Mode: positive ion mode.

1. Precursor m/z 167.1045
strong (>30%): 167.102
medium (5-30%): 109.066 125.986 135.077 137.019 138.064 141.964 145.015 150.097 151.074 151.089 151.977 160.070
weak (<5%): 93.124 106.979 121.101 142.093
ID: Best ion formula, uncertain: C6H11N6+. This scan alone may not settle the call. Observed at 2.1 min.

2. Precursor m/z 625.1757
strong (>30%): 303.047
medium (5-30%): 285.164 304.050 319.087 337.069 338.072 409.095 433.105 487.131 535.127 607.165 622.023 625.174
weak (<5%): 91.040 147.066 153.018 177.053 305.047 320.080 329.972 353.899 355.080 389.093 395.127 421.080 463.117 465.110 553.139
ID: Best ion formula, uncertain: C28H33O16+. Class: Flavonoids. Estimated probability 0.86. Observed at 2.0 min.
Annotated peaks: 177.053 C10H9O3+ | 285.164 C22H21+ | 303.047 C15H11O7+ | 305.047 C11H13O10+ | 319.087 C9H19O12+ | 337.069 C19H13O6+ | 355.080 C19H15O7+ | 389.093 C12H21O14+ | 395.127 C26H19O4+ | 409.095 C15H21O13+ | 421.080 C12H21O16+ | 487.131 C17H27O16+ | 535.127 C21H27O16+ (C7H6 lost) | 607.165 C28H31O15+ (H2O lost) | 625.174 C28H33O16+ (precursor)

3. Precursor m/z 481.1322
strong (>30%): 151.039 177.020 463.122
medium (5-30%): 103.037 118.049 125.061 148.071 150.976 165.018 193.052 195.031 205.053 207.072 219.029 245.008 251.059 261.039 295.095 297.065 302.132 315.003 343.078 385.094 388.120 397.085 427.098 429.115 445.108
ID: Best ion formula, uncertain: C22H25O12+. This ion alone may not settle the call. Estimated probability 0.57. Observed at 2.1 min.
Annotated peaks: 103.037 C4H7O3+ | 151.039 C8H7O3+ | 165.018 C8H5O4+ | 219.029 C11H7O5+ | 261.039 C13H9O6+ | 295.095 C18H15O4+ | 343.078 C18H15O7+ | 427.098 C22H19O9+ (3 H2O lost) | 445.108 C22H21O10+ (2 H2O lost) | 463.122 C22H23O11+ (H2O lost)

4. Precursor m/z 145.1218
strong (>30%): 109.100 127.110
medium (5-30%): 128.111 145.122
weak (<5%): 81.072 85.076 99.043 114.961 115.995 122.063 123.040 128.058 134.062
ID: The ion is C8H17O2+. This scan alone may not settle the call. Observed at 1.9 min.

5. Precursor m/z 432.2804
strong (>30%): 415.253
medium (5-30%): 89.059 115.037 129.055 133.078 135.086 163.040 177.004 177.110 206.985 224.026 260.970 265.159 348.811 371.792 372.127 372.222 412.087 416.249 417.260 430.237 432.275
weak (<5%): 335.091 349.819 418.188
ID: Likely Nonaethylene glycol, OCCOCCOCCOCCOCCOCCOCCOCCOCCO (C18H38O10, [M+NH4]+). This scan alone may not settle the call. Estimated probability 0.81. Observed at 2.0 min.
Ranked candidates for C18H38O10 [M+NH4]+: 0.81 Nonaethylene glycol, OCCOCCOCCOCCOCCOCCOCCOCCOCCO | 0.19 not listed
Annotated peaks: 89.059 C4H9O2+ | 129.055 C6H9O3+ | 163.040 C9H7O3+ | 177.004 C5H5O7+ | 177.110 C8H17O4+ | 372.222 C15H34NO9+ (C3H8O lost) | 415.253 C18H39O10+ (NH3 lost) | 416.249 C17H38NO10+ (CH4 lost) | 432.275 C18H42NO10+ (precursor)

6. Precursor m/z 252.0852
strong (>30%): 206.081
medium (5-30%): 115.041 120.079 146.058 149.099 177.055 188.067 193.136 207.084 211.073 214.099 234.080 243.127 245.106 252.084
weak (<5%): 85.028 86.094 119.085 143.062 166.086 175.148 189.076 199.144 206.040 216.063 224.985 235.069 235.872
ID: Likely formula C12H13NO5 ([M+H]+, ion C12H14NO5+). This scan alone may not settle the call. Estimated probability 0.85. Observed at 2.0 min.
Ranked candidates for C12H13NO5 [M+H]+: 0.28 n-carboxyacetyl-d-phenylalanine, O=C(O)CC(=O)NC(Cc1ccccc1)C(=O)O | 0.04 2-[(2-methoxy-2-oxoacetyl)amino]-3-phenylpropanoic acid, COC(=O)C(=O)NC(Cc1ccccc1)C(=O)O (in silico) | 0.68 not listed
Annotated peaks: 146.058 C9H8NO+ | 166.086 C9H12NO2+ (C3H2O3 lost) | 177.055 C10H9O3+ (C2H5NO2 lost) | 206.081 C11H12NO3+ (CH2O2 lost) | 252.084 C12H14NO5+ (precursor)

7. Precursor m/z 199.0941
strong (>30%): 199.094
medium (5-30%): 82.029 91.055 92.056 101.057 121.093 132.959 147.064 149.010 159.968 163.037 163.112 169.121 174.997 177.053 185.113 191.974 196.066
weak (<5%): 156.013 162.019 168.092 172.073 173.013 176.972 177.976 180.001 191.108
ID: Best ion formula, uncertain: C8H16NaO4+. This ion alone may not settle the call. Observed at 2.1 min.

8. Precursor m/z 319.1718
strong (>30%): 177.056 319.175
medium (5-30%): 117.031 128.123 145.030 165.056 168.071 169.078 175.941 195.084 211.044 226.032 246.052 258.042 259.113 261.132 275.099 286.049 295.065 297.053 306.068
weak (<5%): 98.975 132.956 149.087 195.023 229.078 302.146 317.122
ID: Best ion formula, uncertain: C13H28NaO7+. This ion alone may not settle the call. Observed at 1.8 min.

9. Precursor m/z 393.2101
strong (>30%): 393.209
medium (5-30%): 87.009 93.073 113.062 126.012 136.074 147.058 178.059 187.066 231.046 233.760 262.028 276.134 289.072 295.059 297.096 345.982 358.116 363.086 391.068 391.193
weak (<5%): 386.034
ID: Best ion formula, uncertain: C16H34NaO9+. This ion alone may not settle the call. Observed at 1.8 min.

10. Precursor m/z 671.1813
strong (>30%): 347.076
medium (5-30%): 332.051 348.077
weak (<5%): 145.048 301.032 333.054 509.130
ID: Likely formula C29H34O18 ([M+H]+, ion C29H35O18+). Class: Flavonoids. Estimated probability 0.98. Observed at 2.2 min.
Ranked candidates for C29H34O18 [M+H]+: 0.08 COc1cc(-c2oc3cc(O)c(OC)c(O)c3c(=O)c2OC2OC(COC3OC(CO)C(O)C(O)C3O)C(O)C(O)C2O)ccc1O | 0.03 Limocitrin 3-O-sophoroside, COc1cc(-c2oc3c(OC)c(O)cc(O)c3c(=O)c2OC2OC(CO)C(O)C(O)C2OC2OC(CO)C(O)C(O)C2O)ccc1O | 0.03 COc1cc(-c2oc3c(OC)c(O)cc(O)c3c(=O)c2OC2OC(COC3OC(CO)C(O)C(O)C3O)C(O)C(O)C2O)ccc1O (in silico) | 0.86 not listed
Annotated peaks: 145.048 C6H9O4+ | 301.032 C15H9O7+ | 347.076 C17H15O8+ | 509.130 C23H25O13+

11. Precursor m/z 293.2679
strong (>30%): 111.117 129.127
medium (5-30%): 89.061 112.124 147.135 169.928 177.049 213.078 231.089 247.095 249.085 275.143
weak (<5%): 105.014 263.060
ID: The ion is C16H37O4+. This scan alone may not settle the call. Estimated probability 0.97. Observed at 1.8 min.
Annotated peaks: 111.117 C8H15+ | 129.127 C8H17O+

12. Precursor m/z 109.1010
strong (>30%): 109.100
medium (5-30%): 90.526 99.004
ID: Best ion formula, uncertain: C8H13+. Possibly formed in the source. Observed at 2.0 min.

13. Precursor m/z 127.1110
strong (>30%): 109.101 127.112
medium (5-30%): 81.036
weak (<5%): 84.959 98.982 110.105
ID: Likely formula C8H14O ([M+H]+, ion C8H15O+). Estimated probability 0.75. Observed at 1.9 min.
Annotated peaks: 109.101 C8H13+ (H2O lost) | 127.112 C8H15O+ (precursor)

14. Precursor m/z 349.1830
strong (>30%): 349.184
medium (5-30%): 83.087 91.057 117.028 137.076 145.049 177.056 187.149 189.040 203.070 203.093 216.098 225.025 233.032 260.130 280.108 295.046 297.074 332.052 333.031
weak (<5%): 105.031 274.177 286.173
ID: The ion is C14H30NaO8+. This ion alone may not settle the call. Observed at 1.7 min.

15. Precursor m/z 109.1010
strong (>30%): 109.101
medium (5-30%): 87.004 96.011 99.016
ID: Best ion formula, uncertain: C8H13+. This scan alone may not settle the call. Observed at 1.9 min.

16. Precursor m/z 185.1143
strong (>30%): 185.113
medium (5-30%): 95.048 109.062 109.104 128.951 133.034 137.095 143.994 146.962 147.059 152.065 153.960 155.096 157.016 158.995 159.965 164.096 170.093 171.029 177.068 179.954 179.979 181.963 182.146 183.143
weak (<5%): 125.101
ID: Best ion formula, uncertain: C6H13N6O+. This ion alone may not settle the call. Some main peaks are unassigned, so the spectrum may be mixed. Observed at 2.1 min.

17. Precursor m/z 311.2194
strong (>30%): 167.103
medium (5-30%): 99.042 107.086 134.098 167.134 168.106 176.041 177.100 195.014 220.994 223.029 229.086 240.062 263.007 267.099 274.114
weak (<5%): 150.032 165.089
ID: Best ion formula, uncertain: C16H32NaO4+. This scan alone may not settle the call. Estimated probability 0.83. Observed at 2.2 min.
Annotated peaks: 99.042 C3H8NaO2+ | 107.086 C8H11+ | 167.103 C8H16NaO2+

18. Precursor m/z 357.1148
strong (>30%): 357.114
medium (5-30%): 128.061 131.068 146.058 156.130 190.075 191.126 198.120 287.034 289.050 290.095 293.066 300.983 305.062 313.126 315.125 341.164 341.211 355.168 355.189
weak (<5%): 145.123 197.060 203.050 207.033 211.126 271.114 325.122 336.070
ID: The ion is C14H22NaO9+. This ion alone may not settle the call. Observed at 2.0 min.

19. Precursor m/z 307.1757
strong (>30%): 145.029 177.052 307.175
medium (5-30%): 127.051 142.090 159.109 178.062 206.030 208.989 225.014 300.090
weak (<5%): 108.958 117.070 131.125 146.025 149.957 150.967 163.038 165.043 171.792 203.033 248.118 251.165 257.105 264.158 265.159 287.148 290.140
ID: Tentatively Feruloyl agmatine, COc1cc(C=CC(=O)NCCCCNC(=N)N)ccc1O (C15H22N4O3, [M+H]+). Class: Cinnamic acids and derivatives. Estimated probability 0.67. Observed at 1.7 min.
Ranked candidates for C15H22N4O3 [M+H]+: 0.67 Feruloyl agmatine, COc1cc(C=CC(=O)NCCCCNC(=N)N)ccc1O | 0.33 not listed
Annotated peaks: 117.070 C9H9+ | 145.029 C9H5O2+ | 163.038 C9H7O3+ | 307.175 C15H23N4O3+ (precursor)

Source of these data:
Source: Citrus sinensis
Mass spectrometer: maXis 4G
Material: leaf
Extract: ethanol (100%)
Data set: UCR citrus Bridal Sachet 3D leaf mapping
Keywords: citrus, orange, HLB, greening, leaf
Repository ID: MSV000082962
